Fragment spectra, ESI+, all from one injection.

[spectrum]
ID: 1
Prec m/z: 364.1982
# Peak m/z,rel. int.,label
97.0651,43,C6H9O+
107.0851,41,C8H11+
109.0631,36,
120.0807,68,C8H10N+
121.0833,59,
123.0827,42,
136.0619,1000,C5H6N5+
137.0460,290,C5H5N4O+
161.0971,36,
173.1266,43,
174.0745,58,
180.0748,40,
180.1091,75,
189.1245,45,
191.1448,36,
193.1193,54,
207.1178,35,
219.1395,34,
267.1396,49,
305.1721,129,C16H23N3O3+•
311.1952,34,
316.1886,36,
321.0404,40,
328.1830,49,
346.1857,62,C17H24N5O3+
347.0985,42,
348.1521,42,
364.1938,110,precursor
ID: Ion formula probably C17H26N5O4+. Estimated probability 0.57. Elutes at 192 s.

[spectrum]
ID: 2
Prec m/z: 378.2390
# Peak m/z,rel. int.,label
105.0689,128,C8H9+
120.0803,580,C8H10N+
121.0701,82,
133.1031,194,
136.0738,132,
148.0407,93,
150.0977,82,
152.0502,86,C11H6N+
153.0936,105,
164.1023,91,C5H14N3O3+
166.0845,432,
167.0873,96,
173.0980,103,
179.0724,98,
185.1638,1000,C10H21N2O+
186.1701,208,
191.0679,106,C9H9N3O2+•
201.0909,98,C13H13O2+
203.1051,96,
213.1616,176,
214.1687,120,
219.1454,124,
221.1266,101,
223.1144,127,
265.1568,264,C17H19N3+•
273.1440,116,
277.1392,111,
307.1869,101,
ID: Ion formula probably C20H32N3O4+. Estimated probability 0.70. Elutes at 193 s.
Ranked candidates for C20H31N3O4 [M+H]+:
- Val-Ile-Phe, CCC(C)C(NC(=O)C(N)C(C)C)C(=O)NC(Cc1ccccc1)C(=O)O (20%)
- Val-Leu-Phe, CC(C)CC(NC(=O)C(N)C(C)C)C(=O)NC(Cc1ccccc1)C(=O)O (11%)
- Ile-Val-Phe, CCC(C)C(N)C(=O)NC(C(=O)NC(Cc1ccccc1)C(=O)O)C(C)C (11%)
- Leu-Val-Phe, CC(C)CC(N)C(=O)NC(C(=O)NC(Cc1ccccc1)C(=O)O)C(C)C (5%)
- none of these (53%)

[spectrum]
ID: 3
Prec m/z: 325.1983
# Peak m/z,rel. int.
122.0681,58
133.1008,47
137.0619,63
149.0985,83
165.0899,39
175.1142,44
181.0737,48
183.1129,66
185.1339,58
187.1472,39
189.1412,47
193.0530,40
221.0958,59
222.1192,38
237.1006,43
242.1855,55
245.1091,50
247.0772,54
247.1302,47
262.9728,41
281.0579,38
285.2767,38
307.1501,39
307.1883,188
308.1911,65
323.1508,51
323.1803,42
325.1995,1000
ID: Ion formula probably C16H30NaO5+. This scan alone may not settle the call. Elutes at 194 s.

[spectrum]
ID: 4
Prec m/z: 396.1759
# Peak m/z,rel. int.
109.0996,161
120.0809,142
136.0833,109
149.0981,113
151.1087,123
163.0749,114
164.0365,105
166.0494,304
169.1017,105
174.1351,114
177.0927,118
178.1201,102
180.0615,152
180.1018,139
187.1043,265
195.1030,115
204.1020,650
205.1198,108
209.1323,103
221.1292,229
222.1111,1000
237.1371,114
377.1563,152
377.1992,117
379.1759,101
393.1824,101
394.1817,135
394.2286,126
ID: By mass alone: 169.1017 C13H13+, 120.0809 C8H10N+. Elutes at 196 s.

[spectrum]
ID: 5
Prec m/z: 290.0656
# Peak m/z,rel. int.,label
107.0860,59,
109.0515,66,
121.0282,43,C7H5O2+
121.1012,96,
124.0385,78,C6H6NO2+
136.0402,55,
137.0464,132,C7H7NO2+•
152.0344,144,C7H6NO3+
153.0412,435,C7H7NO3+•
164.0354,135,
170.0595,76,C11H8NO+
177.1623,74,
198.0539,66,C12H8NO2+
199.0611,71,
200.0690,100,
216.0662,557,C12H10NO3+
217.0688,59,
226.0502,1000,C13H8NO3+
227.0552,282,
228.0638,159,
229.0666,50,
244.0611,328,C13H10NO4+
245.0648,109,
254.0445,346,C14H8NO4+
255.0445,45,
262.0708,150,C13H12NO5+
272.0564,200,C14H10NO5+
290.0663,320,precursor
ID: [M+H]+ of C14H11NO6; a weak lead is 3-(5-carboxy-2-hydroxyanilino)-4-hydroxybenzoic acid, O=C(O)c1ccc(O)c(Nc2cc(C(=O)O)ccc2O)c1 or something close to it. Estimated probability 0.51. Elutes at 196 s.
Ranked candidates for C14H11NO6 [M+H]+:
- 3-(5-carboxy-2-hydroxyanilino)-4-hydroxybenzoic acid, O=C(O)c1ccc(O)c(Nc2cc(C(=O)O)ccc2O)c1 (36%)
- none of these (64%)

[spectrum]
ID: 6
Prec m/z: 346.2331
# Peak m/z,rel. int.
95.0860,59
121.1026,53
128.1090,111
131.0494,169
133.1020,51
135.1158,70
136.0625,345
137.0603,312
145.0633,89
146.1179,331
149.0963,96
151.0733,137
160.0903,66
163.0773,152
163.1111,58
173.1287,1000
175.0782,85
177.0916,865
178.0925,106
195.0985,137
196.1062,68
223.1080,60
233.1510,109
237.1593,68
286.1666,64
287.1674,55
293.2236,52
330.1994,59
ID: By mass alone: 146.1179 C7H16NO2+, 137.0603 C8H9O2+, 95.0860 C7H11+. Ranked ion formulas (unconfirmed): C16H32N3O5+ 0.19. Elutes at 201 s.

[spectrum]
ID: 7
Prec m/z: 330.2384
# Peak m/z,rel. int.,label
107.0525,51,
119.0488,56,C8H7O+
123.0771,51,C3H11N2O3+
125.0982,74,
135.0798,66,C9H11O+
137.0594,123,C8H9O2+
139.1133,61,
146.1176,1000,C7H16NO2+
147.1241,69,
151.0737,51,
157.0671,51,
157.1344,644,C8H17N2O+
158.1366,84,
161.0561,52,C5H9N2O4+
161.0984,109,
173.1268,65,
177.0951,70,
185.1288,263,C9H17N2O2+
194.0736,67,
195.1143,63,
208.1013,59,
217.1567,67,
223.1121,65,
227.1082,105,
253.0798,57,
253.1172,55,
255.1021,57,
272.1081,70,
ID: Ion formula probably C16H32N3O4+. Estimated probability 0.82. Elutes at 203 s.

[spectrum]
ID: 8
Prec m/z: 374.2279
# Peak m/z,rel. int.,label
109.1014,242,C8H13+
123.0441,121,C7H7O2+
131.0879,119,
133.0993,172,
135.0817,108,
135.1181,251,
137.1004,101,
139.0802,131,
141.1027,145,C7H13N2O+
145.1439,79,
146.1179,264,C7H16NO2+
147.1132,92,C6H15N2O2+
151.1118,79,C10H15O+
156.1030,274,
160.0966,89,C7H14NO3+
160.1226,78,
166.0810,98,
175.1475,139,C13H19+
177.0977,84,
177.1621,93,
179.1103,85,
183.1108,199,
197.0753,97,
200.1560,107,C15H20+•
201.1225,1000,C9H17N2O3+
211.1673,116,
223.1018,97,
271.1724,85,
ID: Ion formula probably C17H32N3O6+. Estimated probability 0.76. Elutes at 204 s.

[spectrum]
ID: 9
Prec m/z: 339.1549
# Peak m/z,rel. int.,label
108.0851,11,
136.0388,24,
136.0756,20,
139.0387,12,
148.0377,15,
153.0392,16,
154.0507,25,
162.0555,21,
164.0337,13,
166.0490,344,C8H8NO3+
167.0513,49,
180.0647,201,C9H10NO3+
181.0684,19,
204.1015,51,C12H14NO2+
208.0932,21,
215.1412,12,
222.1120,1000,C12H16NO3+
223.1159,109,
337.1613,17,
ID: Ion C16H23N2O6+, likely [M+H]+ of C16H22N2O6; structure open. Estimated probability 0.76. Elutes at 213 s.
Ranked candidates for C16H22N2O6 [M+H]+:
- CC(C)CC(Nc1cc(C(=O)O)ccc1O)C(=O)NC(C)C(=O)O (in silico) (15%)
- none of these (85%)

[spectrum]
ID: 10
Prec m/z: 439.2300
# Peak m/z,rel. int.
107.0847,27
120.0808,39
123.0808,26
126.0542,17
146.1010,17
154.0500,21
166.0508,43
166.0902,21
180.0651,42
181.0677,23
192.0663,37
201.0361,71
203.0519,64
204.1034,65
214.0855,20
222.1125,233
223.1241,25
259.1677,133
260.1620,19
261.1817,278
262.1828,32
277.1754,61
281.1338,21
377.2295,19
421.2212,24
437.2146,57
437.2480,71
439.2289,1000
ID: Precursor loses C6H12O6 to 259.1677. By mass alone: 154.0500 C7H8NO3+, 123.0808 C8H11O+, 120.0808 C8H10N+, 107.0847 C8H11+. Elutes at 215 s.

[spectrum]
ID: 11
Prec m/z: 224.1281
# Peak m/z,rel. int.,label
95.0832,36,
96.9956,39,
103.0572,42,
103.9589,41,
109.1019,102,C8H13+
116.9713,65,
117.9778,36,
123.0796,64,C8H11O+
124.0444,36,
130.0739,40,
133.0607,47,
136.0535,51,
136.1103,48,
136.9893,46,
145.0624,56,
150.0252,39,
150.0920,433,C9H12NO+
151.0929,40,
152.1074,96,C9H14NO+
154.0691,40,
163.1141,60,
164.1068,49,C10H14NO+
177.1414,37,
181.0987,45,
194.0786,233,
195.0884,488,C10H13NO3+•
196.0886,37,
224.1288,1000,precursor
ID: Ion formula probably C12H18NO3+. Estimated probability 0.83. Elutes at 220 s.

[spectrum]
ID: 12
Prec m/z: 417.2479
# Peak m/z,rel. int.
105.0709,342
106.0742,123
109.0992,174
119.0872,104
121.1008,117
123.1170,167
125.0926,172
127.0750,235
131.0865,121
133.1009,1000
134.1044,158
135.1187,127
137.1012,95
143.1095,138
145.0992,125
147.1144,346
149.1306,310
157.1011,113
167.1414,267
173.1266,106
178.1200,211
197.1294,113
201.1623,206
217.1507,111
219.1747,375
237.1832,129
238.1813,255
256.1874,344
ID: Ion C21H37O8+, likely [M+H]+ of C21H36O8; structure open. Elutes at 223 s.

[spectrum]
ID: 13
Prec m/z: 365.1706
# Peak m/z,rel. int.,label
95.0459,41,
97.0316,38,
119.0797,52,
133.0994,39,
137.0601,53,C8H9O2+
142.1606,35,
145.1051,34,
147.1130,38,
151.1129,34,
157.1014,37,
163.1137,47,
166.0523,440,C11H6N2+•
179.1106,48,
180.0654,176,C9H10NO3+
189.1010,35,
195.1457,40,
201.1353,36,
205.0493,34,
208.1010,34,
210.0759,55,C10H12NO4+
211.0817,34,
222.1129,1000,C12H16NO3+
223.1139,104,
255.1733,41,
270.1559,39,
273.0994,46,
291.0745,34,
363.1762,84,
ID: Ion C18H25N2O6+, likely [M+H]+ of C18H24N2O6; structure open. Class: Carboxylic acids and derivatives. Estimated probability 0.72. Elutes at 224 s.

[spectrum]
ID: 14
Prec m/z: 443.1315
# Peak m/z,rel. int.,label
147.0795,58,C10H11O+
153.0897,55,
168.0624,40,
173.0208,613,C8H6NaO3+
173.1010,42,
173.1325,57,C13H17+
174.0266,68,
177.0903,43,C11H13O2+
183.1130,45,
184.0766,40,
185.0439,66,C8H9O5+
185.1329,87,C14H17+
187.1091,47,C11H16NaO+
190.0240,88,C8H7NaO4+•
191.0305,49,C8H8NaO4+
206.1219,39,
227.1178,47,
231.1389,67,C15H19O2+
235.1469,41,C18H19+
245.1508,42,
280.0673,59,
281.0776,622,C15H14NaO4+
282.0832,129,
335.0727,80,C14H16NaO8+
335.1575,40,
441.2557,58,
441.3236,39,
443.1298,1000,precursor
ID: Ion formula probably C21H24NaO9+. Estimated probability 0.61. Elutes at 232 s.

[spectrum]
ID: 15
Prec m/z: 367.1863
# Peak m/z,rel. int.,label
131.0881,13,
136.0424,12,
154.0486,51,
155.0837,11,
166.0511,210,
167.0498,14,
178.1161,11,
180.0643,64,
193.0720,15,
204.1009,83,C12H14NO2+
208.0943,11,
222.1118,1000,C12H16NO3+
223.1156,121,
224.1176,12,
365.1895,19,
ID: Ion formula probably C18H27N2O6+. This scan alone may not settle the call. Estimated probability 0.84. Elutes at 235 s.

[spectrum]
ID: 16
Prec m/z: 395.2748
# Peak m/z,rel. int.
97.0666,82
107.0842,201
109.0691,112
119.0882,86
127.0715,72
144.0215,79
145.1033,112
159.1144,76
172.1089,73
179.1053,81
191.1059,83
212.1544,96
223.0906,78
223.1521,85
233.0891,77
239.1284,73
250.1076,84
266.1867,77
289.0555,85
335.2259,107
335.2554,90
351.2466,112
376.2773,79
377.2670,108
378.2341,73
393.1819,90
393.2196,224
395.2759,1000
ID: Ion formula probably C21H40NaO5+. Another ion of the same compound would help confirm this. Elutes at 245 s.

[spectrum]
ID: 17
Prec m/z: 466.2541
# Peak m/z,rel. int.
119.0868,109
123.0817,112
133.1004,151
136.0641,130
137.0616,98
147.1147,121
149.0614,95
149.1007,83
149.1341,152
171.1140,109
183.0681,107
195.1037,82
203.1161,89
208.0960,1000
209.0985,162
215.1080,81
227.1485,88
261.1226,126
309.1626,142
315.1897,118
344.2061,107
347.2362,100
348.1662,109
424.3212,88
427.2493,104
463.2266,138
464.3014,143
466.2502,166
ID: By mass alone: 133.1004 C10H13+. Elutes at 245 s.

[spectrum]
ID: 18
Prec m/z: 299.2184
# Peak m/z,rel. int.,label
105.0680,110,
124.0464,72,
135.0174,60,
135.1169,93,
139.0482,58,
139.0735,1000,
139.1026,65,
140.0756,89,
146.1071,66,
151.0735,238,
152.0741,61,
153.0893,141,C7H11N3O+•
153.1333,60,
161.1349,68,
169.0863,60,
174.9918,65,
186.0142,81,
187.1465,88,
194.0468,62,
197.1011,71,
201.1656,74,
202.1169,65,
203.1813,63,
210.1192,76,
213.1490,114,
257.2477,62,
283.1744,60,
285.0991,73,
ID: Ion C13H27N6O2+, likely [M+H]+ of C13H26N6O2; structure open. This scan alone may not settle the call. Estimated probability 0.91. Elutes at 250 s.
Ranked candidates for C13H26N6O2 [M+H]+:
- 2-N,4-N-bis(butoxymethyl)-1,3,5-triazine-2,4,6-triamine, CCCCOCNc1nc(N)nc(NCOCCCC)n1 (38%)
- 2-N,2-N-bis(butoxymethyl)-1,3,5-triazine-2,4,6-triamine, CCCCOCN(COCCCC)c1nc(N)nc(N)n1 (20%)
- none of these (42%)

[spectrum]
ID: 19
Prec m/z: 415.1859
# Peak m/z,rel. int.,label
121.0310,15,
134.0610,16,
135.0639,17,
135.1167,14,
145.0997,33,
147.1166,14,
151.0748,15,
152.0359,27,
161.0475,15,
164.0319,39,
175.1533,20,
178.0501,55,C9H8NO3+
181.0448,13,
183.1206,15,
191.0726,12,
191.1056,16,
201.0734,13,
210.1058,12,
211.0937,14,
212.1061,50,C14H14NO+
213.1190,15,
238.0867,196,C15H12NO2+
239.0912,13,
256.0966,1000,C15H14NO3+
257.1005,213,
258.1051,23,
299.2094,14,
331.1548,13,
ID: Ion formula probably C22H27N2O6+. Estimated probability 0.68. Elutes at 256 s.

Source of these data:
Species: Atta texana
Acquired on: maXis
Extract: dichloromethane-methanol (2:1)
Method: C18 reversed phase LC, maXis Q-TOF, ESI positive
Setting: fungus garden layer A
Material: fungus garden
Data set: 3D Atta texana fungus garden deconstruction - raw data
Tags: Atta texana, Fungus-growing Atta texana
Repository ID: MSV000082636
